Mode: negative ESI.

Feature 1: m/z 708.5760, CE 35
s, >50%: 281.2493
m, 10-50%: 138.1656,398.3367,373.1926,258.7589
Ion formula probably C42H78NO7-. Confidence 0.53. tR 5.3 min.

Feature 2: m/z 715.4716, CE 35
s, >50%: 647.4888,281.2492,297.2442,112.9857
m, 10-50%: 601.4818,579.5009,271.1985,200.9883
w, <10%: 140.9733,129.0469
C40H66F3O7-; most likely C38H66O5 as [M+CF3COO]-. No structure assigned. This ion alone may not settle the call. Confidence 0.74. tR 5.3 min.

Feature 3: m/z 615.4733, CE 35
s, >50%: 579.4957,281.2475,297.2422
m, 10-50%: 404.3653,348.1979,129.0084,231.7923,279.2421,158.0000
Losses from the precursor: HCl to 579.4957. Ion formula probably C36H68ClO5-. This ion alone may not settle the call. Confidence 0.75. tR 5.3 min.

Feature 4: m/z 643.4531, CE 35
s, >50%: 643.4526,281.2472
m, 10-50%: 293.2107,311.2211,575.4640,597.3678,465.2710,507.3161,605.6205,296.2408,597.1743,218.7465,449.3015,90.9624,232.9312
Ion formula probably C37H64NaO7-. This ion alone may not settle the call. Confidence 0.51. tR 5.3 min.

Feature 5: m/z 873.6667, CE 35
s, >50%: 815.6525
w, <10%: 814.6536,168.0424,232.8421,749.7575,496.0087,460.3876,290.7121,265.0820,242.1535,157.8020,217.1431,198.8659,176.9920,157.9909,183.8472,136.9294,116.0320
Probably SM 42:2;O3, C47H93N2O7P, as [M+HCOO]-. A better scan would help confirm this. Confidence 0.77. tR 5.3 min.

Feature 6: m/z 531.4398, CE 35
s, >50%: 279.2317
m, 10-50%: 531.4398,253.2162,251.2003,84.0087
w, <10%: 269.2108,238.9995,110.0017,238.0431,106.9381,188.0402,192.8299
C34H59O4-; most likely C34H60O4 as [M-H]-. No structure assigned. Likely class: Fatty Acyls. Confidence 0.97. tR 5.3 min.
Chance of each structure for C34H60O4 [M-H]-: 8-[(9Z,12Z)-hexadeca-9,12-dienoyl]oxyoctadec-9-enoic acid, CCCC=CCC=CCCCCCCCC(=O)OC(C=CCCCCCCCC)CCCCCCC(=O)O (12%); FAHFA 18:2/16:1, CCCCCC=CCC=CCCCCCCCC(=O)OC(C=CCCCCCC)CCCCCCC(=O)O (4%); other (84%)

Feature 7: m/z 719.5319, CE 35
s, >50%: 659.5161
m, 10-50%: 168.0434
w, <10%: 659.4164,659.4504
Ion formula probably C38H76N2O8P-. tR 5.3 min.

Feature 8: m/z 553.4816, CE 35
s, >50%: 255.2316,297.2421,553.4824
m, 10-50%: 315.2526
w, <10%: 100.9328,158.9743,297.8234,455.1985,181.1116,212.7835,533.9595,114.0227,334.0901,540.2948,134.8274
Ion formula probably C34H65O5-. A better scan would help confirm this. Confidence 0.90. tR 5.3 min.

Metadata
Sample origin: Homo sapiens
Instrument: Obitrap ID-X Tribrid
This injection: time: 872 days post-mortem; clinical group: deceased body donor; decomposition stage: Skeletonised; material: tibial bone; method: HILIC, negative ESI, metabolomics
Dataset: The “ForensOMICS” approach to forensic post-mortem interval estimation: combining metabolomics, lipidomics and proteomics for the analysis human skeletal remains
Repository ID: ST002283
